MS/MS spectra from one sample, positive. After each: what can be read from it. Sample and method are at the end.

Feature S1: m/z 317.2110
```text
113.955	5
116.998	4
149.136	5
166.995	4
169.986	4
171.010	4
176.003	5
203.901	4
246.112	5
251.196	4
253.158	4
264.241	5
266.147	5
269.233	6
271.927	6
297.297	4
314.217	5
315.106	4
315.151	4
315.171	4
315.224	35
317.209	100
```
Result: Tentative composition C20H29O3+. This scan alone may not settle the call. Eluted at 345 s.

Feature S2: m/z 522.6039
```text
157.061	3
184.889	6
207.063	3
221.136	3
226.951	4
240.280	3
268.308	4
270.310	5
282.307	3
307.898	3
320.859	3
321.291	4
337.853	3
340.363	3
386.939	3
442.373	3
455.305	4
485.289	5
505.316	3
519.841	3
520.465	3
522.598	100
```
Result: Tentative composition C36H76N+. This scan alone may not settle the call. Eluted at 684 s.

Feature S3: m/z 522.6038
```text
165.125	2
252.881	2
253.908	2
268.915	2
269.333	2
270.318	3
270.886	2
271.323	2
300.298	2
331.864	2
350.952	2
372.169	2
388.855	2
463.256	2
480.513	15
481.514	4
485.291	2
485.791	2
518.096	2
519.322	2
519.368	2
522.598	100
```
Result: Tentative composition C36H76N+. This scan alone may not settle the call. Eluted at 717 s.

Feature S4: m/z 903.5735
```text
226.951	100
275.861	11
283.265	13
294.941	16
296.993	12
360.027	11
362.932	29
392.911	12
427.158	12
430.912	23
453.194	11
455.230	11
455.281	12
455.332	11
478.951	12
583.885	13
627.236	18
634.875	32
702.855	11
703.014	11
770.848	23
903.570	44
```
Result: Tentative composition C55H75N4O7+. This scan alone may not settle the call. Much of the strong signal is not assigned to this ion. Eluted at 710 s.

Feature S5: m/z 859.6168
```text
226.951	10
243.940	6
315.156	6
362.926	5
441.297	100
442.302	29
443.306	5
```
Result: Tentative composition C52H84NaO8+. This scan alone may not settle the call. Confidence 0.72. Eluted at 637 s.
Candidates for C26H42O4 [2M+Na]+, with the chance of each: Diisononyl phthalate, CC(C)CCCCCCOC(=O)c1ccccc1C(=O)OCCCCCCC(C)C 30%; Bis(3,5,5-trimethylhexyl) phthalate, CC(CCOC(=O)c1ccccc1C(=O)OCCC(C)CC(C)(C)C)CC(C)(C)C 7%; Dinonyl phthalate, CCCCCCCCCOC(=O)c1ccccc1C(=O)OCCCCCCCCC 6%; bis(2,4-dimethylheptyl) benzene-1,2-dicarboxylate, CCCC(C)CC(C)COC(=O)c1ccccc1C(=O)OCC(C)CC(C)CCC 5%; not listed 52%

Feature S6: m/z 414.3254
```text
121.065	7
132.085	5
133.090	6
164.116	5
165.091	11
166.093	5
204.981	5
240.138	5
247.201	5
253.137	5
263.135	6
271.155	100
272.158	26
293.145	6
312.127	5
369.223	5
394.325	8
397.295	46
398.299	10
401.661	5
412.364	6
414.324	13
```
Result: Tentative composition C23H44NO5+. This scan alone may not settle the call. Confidence 0.74. Eluted at 382 s.
Assigned peaks: 121.065: C8H9O+; 165.091: C10H13O2+; 271.155: C14H23O5+; 397.295: C23H41O5+ loss of NH3; 414.324: C23H44NO5+ precursor
Candidates for C23H40O5 [M+NH4]+, with the chance of each: CCCCCCC(C)(C)c1ccc(OCCOCCOCCOCCO)cc1 26%; not listed 74%

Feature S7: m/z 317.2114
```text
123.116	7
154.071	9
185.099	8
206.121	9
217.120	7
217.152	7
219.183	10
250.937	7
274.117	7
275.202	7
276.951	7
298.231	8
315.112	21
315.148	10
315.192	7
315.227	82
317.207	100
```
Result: Tentative composition C20H29O3+. This scan alone may not settle the call. Eluted at 357 s.

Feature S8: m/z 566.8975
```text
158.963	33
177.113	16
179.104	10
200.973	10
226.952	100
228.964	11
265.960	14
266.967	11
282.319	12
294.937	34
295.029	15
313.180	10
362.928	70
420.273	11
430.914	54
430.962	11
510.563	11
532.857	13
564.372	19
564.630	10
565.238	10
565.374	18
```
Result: Reads as inorganic or metal-containing ion. This scan alone may not settle the call. Confidence 0.61. Eluted at 652 s.

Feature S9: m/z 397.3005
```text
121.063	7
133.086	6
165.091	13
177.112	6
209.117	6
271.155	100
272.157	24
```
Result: Tentatively CCCCCCC(C)(C)c1ccc(OCCOCCOCCOCCO)cc1 or a related isomer (C23H40O5, [M+H]+). Confidence 0.51. Eluted at 386 s.
Assigned peaks: 121.063: C8H9O+; 165.091: C10H13O2+; 209.117: C12H17O3+; 271.155: C14H23O5+
Candidates for C23H40O5 [M+H]+, with the chance of each: CCCCCCC(C)(C)c1ccc(OCCOCCOCCOCCO)cc1 38%; CCCC(C)(CC(C)C)c1ccc(OCCOCCOCCOCCO)cc1 5%; CCC(C)CCC(CC)c1ccc(OCCOCCOCCOCCO)cc1 4%; not listed 53%

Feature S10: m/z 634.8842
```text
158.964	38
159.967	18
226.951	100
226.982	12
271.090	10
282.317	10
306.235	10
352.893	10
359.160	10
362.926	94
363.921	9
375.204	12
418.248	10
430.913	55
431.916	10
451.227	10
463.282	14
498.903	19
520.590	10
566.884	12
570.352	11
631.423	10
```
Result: Reads as inorganic or metal-containing ion. This scan alone may not settle the call. Confidence 0.76. Eluted at 748 s.

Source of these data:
Organism or sample type: Cyanobacteria
MS platform: maXis
Study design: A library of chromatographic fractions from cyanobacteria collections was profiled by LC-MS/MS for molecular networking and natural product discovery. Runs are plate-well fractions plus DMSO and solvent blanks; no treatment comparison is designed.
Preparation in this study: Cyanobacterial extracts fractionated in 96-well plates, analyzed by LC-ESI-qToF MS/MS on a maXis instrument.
Method: LC-ESI-qToF MS/MS, maXis
Title: Cyanobacteria
